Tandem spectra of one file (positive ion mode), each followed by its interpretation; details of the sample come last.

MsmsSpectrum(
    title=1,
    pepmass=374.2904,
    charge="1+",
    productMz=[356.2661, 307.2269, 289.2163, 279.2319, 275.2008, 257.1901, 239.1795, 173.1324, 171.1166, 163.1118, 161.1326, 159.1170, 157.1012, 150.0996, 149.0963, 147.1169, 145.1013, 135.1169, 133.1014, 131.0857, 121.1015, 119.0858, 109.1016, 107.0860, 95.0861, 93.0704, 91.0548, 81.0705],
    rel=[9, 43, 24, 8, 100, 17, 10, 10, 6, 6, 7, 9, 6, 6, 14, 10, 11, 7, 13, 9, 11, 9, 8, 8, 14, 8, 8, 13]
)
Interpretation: C20H40NO5+; most likely C20H36O5 as [M+NH4]+. No structure assigned. Estimated probability 0.78. Retention 9.3 min.
Annotated peaks: 81.0705 C6H9+; 91.0548 C7H7+; 93.0704 C7H9+; 95.0861 C7H11+; 107.0860 C8H11+; 109.1016 C8H13+; 119.0858 C9H11+; 121.1015 C9H13+; 131.0857 C10H11+; 133.1014 C10H13+; 135.1169 C10H15+; 145.1013 C11H13+; 147.1169 C11H15+; 149.0963 C10H13O+; 157.1012 C12H13+; 159.1170 C12H15+; 161.1326 C12H17+; 163.1118 C11H15O+; 171.1166 C13H15+; 173.1324 C13H17+; 257.1901 C18H25O+; 275.2008 C18H27O2+ (loss of C2H13NO3); 279.2319 C18H31O2+ (loss of C2H9NO3); 289.2163 C19H29O2+ (loss of CH11NO3); 307.2269 C19H31O3+ (loss of CH9NO2)

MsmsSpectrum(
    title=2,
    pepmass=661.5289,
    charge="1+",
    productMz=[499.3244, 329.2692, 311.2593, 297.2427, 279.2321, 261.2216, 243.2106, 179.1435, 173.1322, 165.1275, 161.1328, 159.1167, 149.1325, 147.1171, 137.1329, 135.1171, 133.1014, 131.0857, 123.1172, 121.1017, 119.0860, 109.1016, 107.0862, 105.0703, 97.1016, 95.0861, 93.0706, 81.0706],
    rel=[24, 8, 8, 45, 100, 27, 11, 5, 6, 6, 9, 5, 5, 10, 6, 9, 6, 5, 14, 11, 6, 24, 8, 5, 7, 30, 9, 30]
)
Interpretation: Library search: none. Tentative formulas, best first: C37H73O9+ (score 0.20, explains 94%); C36H74N2O6P+ (score 0.19, explains 94%). Fragments with one fitting formula: 173.1322 C13H17+, 161.1328 C12H17+, 159.1167 C12H15+, 149.1325 C11H17+, 147.1171 C11H15+, 137.1329 C10H17+, 135.1171 C10H15+, 133.1014 C10H13+, 131.0857 C10H11+, 123.1172 C9H15+, 121.1017 C9H13+, 119.0860 C9H11+, 109.1016 C8H13+, 107.0862 C8H11+, 105.0703 C8H9+, 97.1016 C7H13+, 95.0861 C7H11+, 93.0706 C7H9+, 81.0706 C6H9+. Retention 9.3 min.

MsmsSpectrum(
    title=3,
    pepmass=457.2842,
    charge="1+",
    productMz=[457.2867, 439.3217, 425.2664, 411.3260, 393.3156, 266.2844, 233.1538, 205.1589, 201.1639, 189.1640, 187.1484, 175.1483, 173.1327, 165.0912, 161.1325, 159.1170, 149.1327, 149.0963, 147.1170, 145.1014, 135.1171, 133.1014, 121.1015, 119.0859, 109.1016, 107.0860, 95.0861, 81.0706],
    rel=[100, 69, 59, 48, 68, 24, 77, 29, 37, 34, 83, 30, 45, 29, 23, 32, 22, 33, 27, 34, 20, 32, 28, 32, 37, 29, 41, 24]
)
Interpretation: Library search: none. No confident formula. Fragments with one fitting formula: 173.1327 C13H17+, 161.1325 C12H17+, 159.1170 C12H15+, 149.1327 C11H17+, 149.0963 C10H13O+, 147.1170 C11H15+, 145.1014 C11H13+, 135.1171 C10H15+, 133.1014 C10H13+, 121.1015 C9H13+, 119.0859 C9H11+, 109.1016 C8H13+, 107.0860 C8H11+, 95.0861 C7H11+, 81.0706 C6H9+. Retention 9.4 min.

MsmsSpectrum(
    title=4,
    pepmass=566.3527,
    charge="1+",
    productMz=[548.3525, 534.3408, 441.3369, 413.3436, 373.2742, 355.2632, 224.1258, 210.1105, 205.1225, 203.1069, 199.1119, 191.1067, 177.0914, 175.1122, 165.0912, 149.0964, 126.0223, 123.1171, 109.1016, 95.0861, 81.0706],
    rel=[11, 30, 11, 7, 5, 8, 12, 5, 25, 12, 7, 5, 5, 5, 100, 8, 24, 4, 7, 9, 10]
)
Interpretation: Ion formula probably C31H52NO6S+. Estimated probability 0.80. Retention 9.3 min.
Annotated peaks: 81.0706 C6H9+; 95.0861 C7H11+; 109.1016 C8H13+; 123.1171 C9H15+; 126.0223 C2H8NO3S+; 149.0964 C10H13O+; 165.0912 C10H13O2+; 175.1122 C12H15O+; 177.0914 C11H13O2+; 191.1067 C12H15O2+; 199.1119 C14H15O+; 203.1069 C13H15O2+; 205.1225 C13H17O2+; 355.2632 C24H35O2+; 373.2742 C24H37O3+; 441.3369 C29H45O3+

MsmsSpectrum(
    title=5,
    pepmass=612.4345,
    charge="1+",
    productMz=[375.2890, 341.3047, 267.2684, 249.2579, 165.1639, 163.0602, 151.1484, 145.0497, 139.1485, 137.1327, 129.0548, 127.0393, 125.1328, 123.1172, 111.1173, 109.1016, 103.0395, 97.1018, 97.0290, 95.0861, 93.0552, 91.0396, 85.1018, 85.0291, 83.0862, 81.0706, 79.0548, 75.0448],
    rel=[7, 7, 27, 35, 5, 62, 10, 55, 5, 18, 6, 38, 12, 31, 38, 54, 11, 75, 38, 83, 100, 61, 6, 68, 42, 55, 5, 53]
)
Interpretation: C30H62NO11+; most likely C30H58O11 as [M+NH4]+. No structure assigned. Estimated probability 0.82. Retention 9.3 min.
Annotated peaks: 75.0448 C3H7O2+; 79.0548 C6H7+; 81.0706 C6H9+; 83.0862 C6H11+; 85.0291 C4H5O2+; 85.1018 C6H13+; 91.0396 C3H7O3+; 93.0552 C3H9O3+; 95.0861 C7H11+; 97.0290 C5H5O2+; 97.1018 C7H13+; 103.0395 C4H7O3+; 109.1016 C8H13+; 111.1173 C8H15+; 123.1172 C9H15+; 125.1328 C9H17+; 127.0393 C6H7O3+; 129.0548 C6H9O3+; 137.1327 C10H17+; 139.1485 C10H19+; 145.0497 C6H9O4+; 151.1484 C11H19+; 163.0602 C6H11O5+; 165.1639 C12H21+; 249.2579 C18H33+; 267.2684 C18H35O+; 341.3047 C21H41O3+

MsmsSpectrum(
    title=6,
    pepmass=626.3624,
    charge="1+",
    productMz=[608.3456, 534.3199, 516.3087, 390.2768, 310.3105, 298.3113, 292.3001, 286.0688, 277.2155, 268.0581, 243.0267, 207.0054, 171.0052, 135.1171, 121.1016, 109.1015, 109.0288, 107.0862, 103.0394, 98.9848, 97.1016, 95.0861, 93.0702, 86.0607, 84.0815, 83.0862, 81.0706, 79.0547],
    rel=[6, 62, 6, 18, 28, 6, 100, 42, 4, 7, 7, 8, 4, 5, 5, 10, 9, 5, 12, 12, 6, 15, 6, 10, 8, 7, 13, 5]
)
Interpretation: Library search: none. No confident formula. Fragments with one fitting formula: 135.1171 C10H15+, 121.1016 C9H13+, 109.1015 C8H13+, 109.0288 C6H5O2+, 107.0862 C8H11+, 103.0394 C4H7O3+, 97.1016 C7H13+, 95.0861 C7H11+, 93.0702 C7H9+, 86.0607 C4H8NO+, 84.0815 C5H10N+, 83.0862 C6H11+, 81.0706 C6H9+. Retention 9.4 min.

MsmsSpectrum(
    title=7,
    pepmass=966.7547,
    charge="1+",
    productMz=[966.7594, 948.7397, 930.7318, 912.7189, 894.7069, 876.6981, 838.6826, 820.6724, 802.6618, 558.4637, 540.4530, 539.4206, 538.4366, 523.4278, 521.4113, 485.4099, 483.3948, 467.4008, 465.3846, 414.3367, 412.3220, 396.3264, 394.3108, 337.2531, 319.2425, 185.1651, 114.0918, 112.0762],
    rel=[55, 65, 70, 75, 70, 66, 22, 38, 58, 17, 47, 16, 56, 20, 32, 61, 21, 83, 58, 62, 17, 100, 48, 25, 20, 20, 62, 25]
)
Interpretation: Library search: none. No confident formula. Mass differences fit 2 H2O to 930.7318. Fragments with one fitting formula: 114.0918 C6H12NO+, 112.0762 C6H10NO+. Retention 9.3 min.

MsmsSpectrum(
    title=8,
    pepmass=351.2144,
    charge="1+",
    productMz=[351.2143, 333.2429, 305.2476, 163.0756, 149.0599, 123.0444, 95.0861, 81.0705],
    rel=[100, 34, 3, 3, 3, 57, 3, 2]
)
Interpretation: Ion formula probably C18H32NaO5+. This ion alone may not settle the call. Estimated probability 0.69. Retention 9.3 min.
Annotated peaks: 81.0705 C6H9+; 95.0861 C7H11+; 123.0444 C7H7O2+; 149.0599 C9H9O2+; 163.0756 C10H11O2+; 351.2143 precursor

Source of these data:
Organism: Mus musculus
MS platform: Q Exactive
Study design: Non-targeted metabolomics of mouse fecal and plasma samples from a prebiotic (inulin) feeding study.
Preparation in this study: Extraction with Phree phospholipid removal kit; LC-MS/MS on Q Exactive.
Material: feces
Extract: Phree phospholipid removal kit
Treatment: inulin prebiotic
Project: Plasma and Fecal Samples
Accession: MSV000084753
